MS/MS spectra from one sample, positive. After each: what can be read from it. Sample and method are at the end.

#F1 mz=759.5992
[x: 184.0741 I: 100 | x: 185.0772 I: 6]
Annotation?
Best ion formula, uncertain: C42H84N2O7P+. This ion alone may not settle the call. It comes off at 6.3 min.

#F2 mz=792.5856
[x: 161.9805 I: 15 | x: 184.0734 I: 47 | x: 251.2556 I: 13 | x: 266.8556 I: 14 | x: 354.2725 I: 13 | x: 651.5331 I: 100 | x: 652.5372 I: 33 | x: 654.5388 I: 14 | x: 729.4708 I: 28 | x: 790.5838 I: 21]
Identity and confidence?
Best ion formula, uncertain: C46H83NO7P+. A better scan would help confirm this. It comes off at 6.1 min.

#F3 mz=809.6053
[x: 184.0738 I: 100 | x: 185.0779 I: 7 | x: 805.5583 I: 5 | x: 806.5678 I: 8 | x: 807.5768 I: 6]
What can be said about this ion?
A weak lead: PC 34:1;O2, C42H82NO10P, [M+NH4]+. It comes off at 6.0 min.

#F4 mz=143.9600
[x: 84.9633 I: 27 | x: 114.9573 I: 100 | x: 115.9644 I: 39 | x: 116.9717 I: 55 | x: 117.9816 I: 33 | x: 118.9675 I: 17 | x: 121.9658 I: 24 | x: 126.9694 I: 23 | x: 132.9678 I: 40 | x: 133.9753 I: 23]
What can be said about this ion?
Reads as inorganic or metal-containing ion. It comes off at 7.5 min.

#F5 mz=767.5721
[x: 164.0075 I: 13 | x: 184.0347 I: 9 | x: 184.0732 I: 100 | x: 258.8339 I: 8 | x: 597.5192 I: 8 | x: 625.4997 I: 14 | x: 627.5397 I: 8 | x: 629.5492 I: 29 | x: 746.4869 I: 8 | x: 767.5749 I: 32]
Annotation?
Best ion formula, uncertain: C44H81NO7P+. The selected precursor is its M+1 isotope peak. It comes off at 6.2 min.

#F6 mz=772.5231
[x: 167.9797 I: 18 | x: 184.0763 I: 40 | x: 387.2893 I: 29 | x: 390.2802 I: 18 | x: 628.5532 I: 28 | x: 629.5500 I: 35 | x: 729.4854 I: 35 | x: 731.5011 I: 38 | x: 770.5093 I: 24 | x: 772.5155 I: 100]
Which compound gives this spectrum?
Best ion formula, uncertain: C43H76NNaO7P+. This ion alone may not settle the call. It comes off at 6.0 min.

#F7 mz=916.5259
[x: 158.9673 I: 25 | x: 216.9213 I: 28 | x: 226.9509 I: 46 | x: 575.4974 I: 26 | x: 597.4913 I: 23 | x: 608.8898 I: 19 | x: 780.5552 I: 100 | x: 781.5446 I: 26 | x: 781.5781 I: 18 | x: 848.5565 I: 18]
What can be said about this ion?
Best ion formula, uncertain: C46H78NO17+. A better scan would help confirm this. Some main peaks are unassigned, so the spectrum may be mixed. It comes off at 7.4 min.

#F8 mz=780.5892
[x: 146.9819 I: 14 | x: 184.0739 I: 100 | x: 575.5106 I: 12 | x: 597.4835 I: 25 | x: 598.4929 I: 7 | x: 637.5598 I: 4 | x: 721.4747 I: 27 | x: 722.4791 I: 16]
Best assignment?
Best ion formula, uncertain: C45H83NO7P+. It comes off at 6.3 min.

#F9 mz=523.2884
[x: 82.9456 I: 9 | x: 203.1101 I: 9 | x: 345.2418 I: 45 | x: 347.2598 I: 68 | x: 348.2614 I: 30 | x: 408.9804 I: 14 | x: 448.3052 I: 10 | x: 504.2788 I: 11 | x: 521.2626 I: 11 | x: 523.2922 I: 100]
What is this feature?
Best ion formula, uncertain: C26H44NaO9+. A better scan would help confirm this. It comes off at 3.5 min.

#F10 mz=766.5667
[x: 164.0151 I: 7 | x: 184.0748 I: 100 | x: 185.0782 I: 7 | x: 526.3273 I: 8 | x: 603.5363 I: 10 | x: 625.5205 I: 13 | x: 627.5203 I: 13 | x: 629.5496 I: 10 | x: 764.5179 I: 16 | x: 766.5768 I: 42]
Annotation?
Best ion formula, uncertain: C44H81NO7P+. A better scan would help confirm this. It comes off at 6.1 min.

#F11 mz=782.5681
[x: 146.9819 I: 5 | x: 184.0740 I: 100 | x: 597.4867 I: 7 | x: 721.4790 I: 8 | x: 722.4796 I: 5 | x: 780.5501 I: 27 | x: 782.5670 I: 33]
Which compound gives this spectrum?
Best ion formula, uncertain: C44H81NO8P+. Class: Glycerophospholipids. It comes off at 6.0 min.

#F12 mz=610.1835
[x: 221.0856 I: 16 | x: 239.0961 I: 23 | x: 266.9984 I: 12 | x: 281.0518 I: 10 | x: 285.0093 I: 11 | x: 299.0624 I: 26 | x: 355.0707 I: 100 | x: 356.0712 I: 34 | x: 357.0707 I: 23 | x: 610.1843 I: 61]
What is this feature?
Reads as siloxane background ion. It comes off at 5.8 min.

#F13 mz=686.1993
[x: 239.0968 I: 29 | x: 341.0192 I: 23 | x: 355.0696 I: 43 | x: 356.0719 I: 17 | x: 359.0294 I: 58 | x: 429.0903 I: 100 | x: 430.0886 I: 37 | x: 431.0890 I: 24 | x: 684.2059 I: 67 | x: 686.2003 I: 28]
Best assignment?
Reads as siloxane background ion. It comes off at 7.2 min.

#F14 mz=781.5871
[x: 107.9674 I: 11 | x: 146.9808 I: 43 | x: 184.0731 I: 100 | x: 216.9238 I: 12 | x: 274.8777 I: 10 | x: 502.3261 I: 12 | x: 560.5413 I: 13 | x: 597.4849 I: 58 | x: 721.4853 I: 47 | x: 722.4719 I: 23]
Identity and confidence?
A weak lead: SM 39:5;O3, C44H81N2O7P, [M+H]+. It comes off at 7.2 min.

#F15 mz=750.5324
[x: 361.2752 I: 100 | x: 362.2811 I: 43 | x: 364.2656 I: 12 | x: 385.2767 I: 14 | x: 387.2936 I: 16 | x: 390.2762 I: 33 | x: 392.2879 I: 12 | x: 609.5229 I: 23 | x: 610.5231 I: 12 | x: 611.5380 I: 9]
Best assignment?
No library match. Tentative formulas, best first: C39H77NO10P+ 0.22. It comes off at 6.0 min.

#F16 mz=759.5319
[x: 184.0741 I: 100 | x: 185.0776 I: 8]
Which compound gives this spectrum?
A weak lead: PC 32:4;O, C40H72NO9P, [M+NH4]+. It comes off at 6.6 min.

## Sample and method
Source: Homo sapiens
Instrument: maXis
Preparation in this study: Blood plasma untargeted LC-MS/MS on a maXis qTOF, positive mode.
Material: blood plasma
Treatment: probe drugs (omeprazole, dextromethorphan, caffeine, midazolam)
Clinical group: after antibiotics
Time: 000 min after dosing
Dataset: INN - Drug Metabolism Blood
MassIVE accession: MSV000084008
